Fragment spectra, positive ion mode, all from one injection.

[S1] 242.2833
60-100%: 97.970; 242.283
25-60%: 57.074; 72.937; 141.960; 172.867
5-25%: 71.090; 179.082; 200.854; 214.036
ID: The ion is C16H36N+. Some main peaks are unassigned, so the spectrum may be mixed. Observed at 1569 s.

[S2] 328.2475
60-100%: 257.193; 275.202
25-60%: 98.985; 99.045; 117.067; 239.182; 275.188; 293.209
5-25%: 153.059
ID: Ion formula probably C18H34NO4+. A better scan would help confirm this. Observed at 1615 s.

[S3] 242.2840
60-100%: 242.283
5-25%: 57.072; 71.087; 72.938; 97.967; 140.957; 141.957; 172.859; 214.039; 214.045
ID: The ion is C16H36N+. Observed at 1573 s.

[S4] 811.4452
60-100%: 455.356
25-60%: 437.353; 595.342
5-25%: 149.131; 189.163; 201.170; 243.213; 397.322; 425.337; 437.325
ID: Ion formula probably C42H67O15+. A better scan would help confirm this. Observed at 1605 s.

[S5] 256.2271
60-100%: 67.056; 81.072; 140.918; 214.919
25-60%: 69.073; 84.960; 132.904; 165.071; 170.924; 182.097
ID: Ion formula probably C15H30NO2+. Some main peaks are unassigned, so the spectrum may be mixed. Observed at 1585 s.

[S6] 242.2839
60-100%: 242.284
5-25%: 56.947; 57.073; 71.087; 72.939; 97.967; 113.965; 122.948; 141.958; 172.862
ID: The ion is C16H36N+. Observed at 1571 s.

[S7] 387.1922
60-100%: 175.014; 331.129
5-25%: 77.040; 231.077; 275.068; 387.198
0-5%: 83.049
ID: Ion formula probably C21H27N2O5+. Observed at 1614 s.
Annotated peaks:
  83.049: C5H7O+
  231.077: C12H11N2O3+ loss of C9H16O2
  275.068: C13H11N2O5+ loss of C8H16
  331.129: C17H19N2O5+ loss of C4H8

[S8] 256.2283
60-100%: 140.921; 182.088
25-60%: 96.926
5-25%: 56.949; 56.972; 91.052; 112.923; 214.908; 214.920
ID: Ion formula probably C15H30NO2+. A better scan would help confirm this. Some main peaks are unassigned, so the spectrum may be mixed. Observed at 1581 s.

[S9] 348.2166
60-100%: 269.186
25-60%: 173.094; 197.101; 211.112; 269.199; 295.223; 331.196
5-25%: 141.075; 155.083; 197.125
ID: Ion formula probably C20H30NO4+. Some main peaks are unassigned, so the spectrum may be mixed. Observed at 1580 s.

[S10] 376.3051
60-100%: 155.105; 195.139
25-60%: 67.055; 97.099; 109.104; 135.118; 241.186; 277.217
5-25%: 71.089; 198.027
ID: The ion is C20H42NO5+. Observed at 1612 s.

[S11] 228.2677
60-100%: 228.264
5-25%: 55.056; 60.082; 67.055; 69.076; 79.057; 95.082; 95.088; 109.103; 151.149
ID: Formula: undetermined. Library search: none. Observed at 1611 s.

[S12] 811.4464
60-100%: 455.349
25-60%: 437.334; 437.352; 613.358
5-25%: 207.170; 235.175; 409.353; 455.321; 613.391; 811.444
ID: Ion formula probably C42H67O15+. A better scan would help confirm this. Observed at 1606 s.

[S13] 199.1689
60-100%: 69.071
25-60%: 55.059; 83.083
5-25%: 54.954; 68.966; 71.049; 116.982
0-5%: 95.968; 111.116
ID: Ion formula probably C12H23O2+. Another ion of the same compound would help confirm this. Some main peaks are unassigned, so the spectrum may be mixed. Observed at 1588 s.

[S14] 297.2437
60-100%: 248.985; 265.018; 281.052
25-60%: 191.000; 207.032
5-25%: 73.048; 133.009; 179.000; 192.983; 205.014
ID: Reads as siloxane background ion. Observed at 1581 s.

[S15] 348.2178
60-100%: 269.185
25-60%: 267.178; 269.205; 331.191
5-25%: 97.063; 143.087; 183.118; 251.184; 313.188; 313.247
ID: Ion formula probably C20H30NO4+. Some main peaks are unassigned, so the spectrum may be mixed. Observed at 1582 s.

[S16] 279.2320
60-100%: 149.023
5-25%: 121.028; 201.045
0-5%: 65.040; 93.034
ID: Ion formula probably C18H31O2+. This spectrum alone may not be enough to confirm it. Some main peaks are unassigned, so the spectrum may be mixed. Observed at 1581 s.

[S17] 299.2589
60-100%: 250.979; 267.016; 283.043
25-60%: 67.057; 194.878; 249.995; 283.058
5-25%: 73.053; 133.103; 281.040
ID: Ion formula probably C18H35O3+. A better scan would help confirm this. Some main peaks are unassigned, so the spectrum may be mixed. Observed at 1559 s.

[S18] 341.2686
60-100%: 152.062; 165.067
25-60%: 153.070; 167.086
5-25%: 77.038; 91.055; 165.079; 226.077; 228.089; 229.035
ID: Fragments with one fitting formula: 91.055 C7H7+, 77.038 C6H5+. Formula: undetermined. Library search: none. Observed at 1593 s.

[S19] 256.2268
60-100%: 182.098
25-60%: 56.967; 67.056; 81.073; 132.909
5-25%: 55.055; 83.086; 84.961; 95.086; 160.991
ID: Ion formula probably C15H30NO2+. Some main peaks are unassigned, so the spectrum may be mixed. Observed at 1588 s.

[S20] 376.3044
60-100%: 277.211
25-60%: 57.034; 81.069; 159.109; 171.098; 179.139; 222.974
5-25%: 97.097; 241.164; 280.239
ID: Fragments with one fitting formula: 57.034 C3H5O+. Formula: undetermined. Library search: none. Observed at 1575 s.

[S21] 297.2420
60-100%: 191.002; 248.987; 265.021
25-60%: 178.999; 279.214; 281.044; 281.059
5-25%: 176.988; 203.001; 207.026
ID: Reads as siloxane background ion. A better scan would help confirm this. Observed at 1577 s.

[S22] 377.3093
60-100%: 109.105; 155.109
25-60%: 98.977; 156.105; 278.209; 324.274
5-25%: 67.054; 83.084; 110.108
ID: Ion formula probably C20H42NO5+. What was isolated is the M+1 isotope of that ion. Observed at 1595 s.

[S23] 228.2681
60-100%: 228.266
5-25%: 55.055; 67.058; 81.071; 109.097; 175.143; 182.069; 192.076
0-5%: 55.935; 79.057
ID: Formula: undetermined. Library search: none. Observed at 1606 s.

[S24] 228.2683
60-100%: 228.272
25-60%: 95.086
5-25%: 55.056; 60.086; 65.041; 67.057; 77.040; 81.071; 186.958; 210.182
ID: Formula: undetermined. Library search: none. Observed at 1609 s.

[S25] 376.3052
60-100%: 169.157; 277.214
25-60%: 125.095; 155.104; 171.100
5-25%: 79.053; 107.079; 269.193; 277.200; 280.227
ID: Ion formula probably C20H42NO5+. Observed at 1581 s.

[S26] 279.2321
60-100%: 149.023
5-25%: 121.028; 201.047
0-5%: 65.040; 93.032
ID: Ion formula probably C18H31O2+. This spectrum alone may not be enough to confirm it. Some main peaks are unassigned, so the spectrum may be mixed. Observed at 1577 s.

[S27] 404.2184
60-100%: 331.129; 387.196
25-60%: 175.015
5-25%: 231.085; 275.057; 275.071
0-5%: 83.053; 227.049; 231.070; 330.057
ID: Reads as metal adduct ion. Observed at 1616 s.

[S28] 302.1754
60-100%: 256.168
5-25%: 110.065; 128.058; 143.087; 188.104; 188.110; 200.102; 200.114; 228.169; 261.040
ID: Ranked ion formulas (unconfirmed): C18H24NO3+, score 0.20. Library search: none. Observed at 1548 s.

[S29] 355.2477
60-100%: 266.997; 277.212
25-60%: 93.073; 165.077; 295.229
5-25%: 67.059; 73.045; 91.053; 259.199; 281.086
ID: Ion formula probably C20H35O5+. Some main peaks are unassigned, so the spectrum may be mixed. Observed at 1580 s.

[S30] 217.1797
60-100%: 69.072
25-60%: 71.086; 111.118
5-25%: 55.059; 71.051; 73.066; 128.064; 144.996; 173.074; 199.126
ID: Ion formula probably C12H25O3+. A better scan would help confirm this. Some main peaks are unassigned, so the spectrum may be mixed. Observed at 1590 s.

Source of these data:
Source given for the study: vinegar
MS platform: Agilent 5977B,  TripleTOF5600
Material: commercial vinegar
Study: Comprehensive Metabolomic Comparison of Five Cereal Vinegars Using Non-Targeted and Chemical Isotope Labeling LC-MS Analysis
